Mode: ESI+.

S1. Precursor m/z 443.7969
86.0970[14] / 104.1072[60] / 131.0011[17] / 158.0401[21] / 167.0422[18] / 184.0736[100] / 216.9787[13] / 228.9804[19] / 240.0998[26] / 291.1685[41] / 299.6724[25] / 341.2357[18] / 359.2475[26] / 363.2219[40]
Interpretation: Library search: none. No confident formula. RT = 425 s

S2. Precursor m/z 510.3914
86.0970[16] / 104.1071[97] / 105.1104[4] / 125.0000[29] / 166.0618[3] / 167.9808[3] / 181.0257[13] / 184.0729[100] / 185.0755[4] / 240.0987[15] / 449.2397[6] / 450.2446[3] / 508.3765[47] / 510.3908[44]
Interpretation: C26H57NO6P+; most likely C26H56NO6P as [M+H]+. No structure assigned. (p = 0.98). RT = 434 s

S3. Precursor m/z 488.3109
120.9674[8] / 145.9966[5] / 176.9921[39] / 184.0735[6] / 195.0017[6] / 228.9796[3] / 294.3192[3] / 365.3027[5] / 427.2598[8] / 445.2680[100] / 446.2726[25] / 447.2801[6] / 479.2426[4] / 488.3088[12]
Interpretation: Tentatively the lipid LPE O-18:1 (C23H48NO6P, [M+Na]+). This scan alone may not settle the call. (p = 0.59). RT = 435 s

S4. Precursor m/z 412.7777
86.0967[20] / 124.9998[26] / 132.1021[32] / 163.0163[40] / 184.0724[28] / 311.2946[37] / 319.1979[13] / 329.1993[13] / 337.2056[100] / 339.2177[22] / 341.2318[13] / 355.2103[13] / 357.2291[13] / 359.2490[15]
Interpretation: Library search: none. No confident formula. RT = 443 s

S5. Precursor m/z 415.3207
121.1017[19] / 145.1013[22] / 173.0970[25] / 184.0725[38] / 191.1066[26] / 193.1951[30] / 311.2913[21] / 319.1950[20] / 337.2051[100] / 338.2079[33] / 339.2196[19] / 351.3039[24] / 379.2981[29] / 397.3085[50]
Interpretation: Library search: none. No confident formula. Mass differences fit CH2O2 + H2O to 351.3039. RT = 456 s

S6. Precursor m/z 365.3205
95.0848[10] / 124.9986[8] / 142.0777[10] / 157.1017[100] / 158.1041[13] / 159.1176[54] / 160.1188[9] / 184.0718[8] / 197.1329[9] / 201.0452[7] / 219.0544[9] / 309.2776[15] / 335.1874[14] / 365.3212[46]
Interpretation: Ion formula probably C27H41+. The call may need more than this one scan. (p = 0.65). RT = 463 s

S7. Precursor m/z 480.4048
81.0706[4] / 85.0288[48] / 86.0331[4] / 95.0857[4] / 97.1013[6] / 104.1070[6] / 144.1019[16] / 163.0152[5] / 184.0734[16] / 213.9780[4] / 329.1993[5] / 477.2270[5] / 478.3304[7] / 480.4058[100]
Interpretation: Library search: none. No confident formula. RT = 469 s

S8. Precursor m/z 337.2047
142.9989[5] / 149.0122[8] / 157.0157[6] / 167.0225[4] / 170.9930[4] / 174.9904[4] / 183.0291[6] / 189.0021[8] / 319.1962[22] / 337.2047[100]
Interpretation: Ion formula probably C19H30ClN2O+. This scan alone may not settle the call. RT = 484 s

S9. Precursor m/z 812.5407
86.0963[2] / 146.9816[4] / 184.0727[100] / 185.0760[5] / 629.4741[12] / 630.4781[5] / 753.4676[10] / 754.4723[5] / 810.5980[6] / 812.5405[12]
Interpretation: Ion formula probably C44H79NO10P+. This scan alone may not settle the call. (p = 0.81). RT = 501 s

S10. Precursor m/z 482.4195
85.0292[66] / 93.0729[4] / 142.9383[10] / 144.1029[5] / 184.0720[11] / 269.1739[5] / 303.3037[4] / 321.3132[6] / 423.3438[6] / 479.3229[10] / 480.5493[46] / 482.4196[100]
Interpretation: Ion formula probably C29H56NO4+. This scan alone may not settle the call. RT = 504 s

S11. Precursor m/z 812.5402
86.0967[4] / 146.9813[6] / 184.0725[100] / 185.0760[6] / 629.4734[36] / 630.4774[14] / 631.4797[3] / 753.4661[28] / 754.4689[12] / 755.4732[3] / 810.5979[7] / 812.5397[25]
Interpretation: Ion formula probably C42H80NNaO10P+. (p = 0.62). RT = 508 s

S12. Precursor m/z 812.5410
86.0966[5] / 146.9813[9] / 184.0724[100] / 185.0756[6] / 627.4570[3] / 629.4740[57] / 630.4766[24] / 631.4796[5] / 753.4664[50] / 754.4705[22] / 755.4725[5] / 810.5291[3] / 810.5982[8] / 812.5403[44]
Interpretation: Ion formula probably C42H80NNaO10P+. Class: Glycerophospholipids. (p = 0.62). RT = 510 s

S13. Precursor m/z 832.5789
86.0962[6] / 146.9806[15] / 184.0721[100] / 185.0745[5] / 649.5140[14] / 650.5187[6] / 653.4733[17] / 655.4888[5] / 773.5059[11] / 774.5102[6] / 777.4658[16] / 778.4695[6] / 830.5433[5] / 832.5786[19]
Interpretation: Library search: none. No confident formula. Mass differences fit C3H9N to 773.5059. RT = 519 s

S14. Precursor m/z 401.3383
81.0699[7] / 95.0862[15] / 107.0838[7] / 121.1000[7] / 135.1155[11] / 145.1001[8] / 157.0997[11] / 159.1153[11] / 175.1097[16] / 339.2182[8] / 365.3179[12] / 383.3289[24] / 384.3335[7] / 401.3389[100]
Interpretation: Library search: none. No confident formula. Mass differences fit H2O to 383.3289, 2 H2O to 365.3179. RT = 531 s

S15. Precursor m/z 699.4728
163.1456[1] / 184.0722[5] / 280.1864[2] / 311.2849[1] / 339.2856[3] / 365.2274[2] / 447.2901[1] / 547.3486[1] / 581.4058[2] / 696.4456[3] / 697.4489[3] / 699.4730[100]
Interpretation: Ion formula probably C37H68N2O8P+. This scan alone may not settle the call. RT = 538 s

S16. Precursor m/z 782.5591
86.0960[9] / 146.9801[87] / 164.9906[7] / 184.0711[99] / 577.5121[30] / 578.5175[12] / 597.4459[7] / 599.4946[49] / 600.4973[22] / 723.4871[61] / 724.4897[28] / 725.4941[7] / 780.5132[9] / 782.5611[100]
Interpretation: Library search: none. No confident formula. Mass differences fit C3H9N to 723.4871. RT = 541 s

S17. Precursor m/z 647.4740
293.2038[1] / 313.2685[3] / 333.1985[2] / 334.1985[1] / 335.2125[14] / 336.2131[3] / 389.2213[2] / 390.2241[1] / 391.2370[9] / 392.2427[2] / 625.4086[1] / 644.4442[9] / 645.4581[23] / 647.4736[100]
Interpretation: Ion formula probably C32H69N2NaO7P+. Another ion of the same compound would help confirm this. RT = 574 s

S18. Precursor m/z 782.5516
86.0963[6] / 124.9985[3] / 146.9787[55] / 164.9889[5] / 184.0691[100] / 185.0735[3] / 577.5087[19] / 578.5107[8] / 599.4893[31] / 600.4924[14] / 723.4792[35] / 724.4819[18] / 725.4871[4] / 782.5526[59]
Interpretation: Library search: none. No confident formula. Mass differences fit C3H9N to 723.4792. RT = 579 s

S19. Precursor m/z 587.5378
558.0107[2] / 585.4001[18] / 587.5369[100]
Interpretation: Reads as inorganic or metal-containing ion. This scan alone may not settle the call. (p = 0.75). RT = 580 s

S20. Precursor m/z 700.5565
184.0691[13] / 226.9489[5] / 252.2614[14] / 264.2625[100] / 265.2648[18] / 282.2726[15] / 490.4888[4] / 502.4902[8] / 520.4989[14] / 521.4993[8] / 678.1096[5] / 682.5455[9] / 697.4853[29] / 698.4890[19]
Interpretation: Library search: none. No confident formula. RT = 595 s

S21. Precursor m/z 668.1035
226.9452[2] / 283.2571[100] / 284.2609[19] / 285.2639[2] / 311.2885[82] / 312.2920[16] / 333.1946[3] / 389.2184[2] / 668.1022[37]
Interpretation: Reads as inorganic or metal-containing ion. This scan alone may not settle the call. (p = 0.78). RT = 610 s

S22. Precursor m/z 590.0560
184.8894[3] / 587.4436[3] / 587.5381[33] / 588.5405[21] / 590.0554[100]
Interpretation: Reads as inorganic or metal-containing ion. This scan alone may not settle the call. (p = 0.78). RT = 613 s

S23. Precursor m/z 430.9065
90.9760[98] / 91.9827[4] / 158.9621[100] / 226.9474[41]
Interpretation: Reads as inorganic or metal-containing ion. (p = 0.80). RT = 640 s

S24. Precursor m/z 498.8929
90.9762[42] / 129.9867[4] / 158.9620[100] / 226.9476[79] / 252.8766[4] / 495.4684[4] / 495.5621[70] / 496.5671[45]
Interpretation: Reads as inorganic or metal-containing ion. (p = 0.80). RT = 644 s

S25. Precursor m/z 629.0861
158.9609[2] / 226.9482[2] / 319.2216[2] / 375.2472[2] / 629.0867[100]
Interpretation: Reads as inorganic or metal-containing ion. This scan alone may not settle the call. (p = 0.78). RT = 645 s

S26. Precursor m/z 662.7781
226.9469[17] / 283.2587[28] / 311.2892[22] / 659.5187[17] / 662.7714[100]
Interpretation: Reads as inorganic or metal-containing ion. This scan alone may not settle the call. (p = 0.77). RT = 653 s

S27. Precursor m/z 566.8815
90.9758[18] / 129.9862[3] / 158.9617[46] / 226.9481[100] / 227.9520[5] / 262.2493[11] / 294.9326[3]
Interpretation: Reads as inorganic or metal-containing ion. (p = 0.80). RT = 661 s

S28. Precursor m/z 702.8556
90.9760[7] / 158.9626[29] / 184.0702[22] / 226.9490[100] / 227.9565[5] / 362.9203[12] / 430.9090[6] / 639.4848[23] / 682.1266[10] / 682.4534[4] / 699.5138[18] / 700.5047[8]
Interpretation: Reads as salt cluster ion (C7H14O21P2Na9+). (p = 0.82). RT = 671 s

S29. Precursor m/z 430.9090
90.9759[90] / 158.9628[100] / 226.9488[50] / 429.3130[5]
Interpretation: Reads as inorganic or metal-containing ion. (p = 0.80). RT = 673 s

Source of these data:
Source: Mus musculus
Mass spectrometer: impact
Preparation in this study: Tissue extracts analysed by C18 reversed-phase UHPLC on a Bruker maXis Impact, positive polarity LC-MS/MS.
Run details: material: uterus; treatment: GBS colonization; method: C18 RP-UHPLC positive maXis Impact
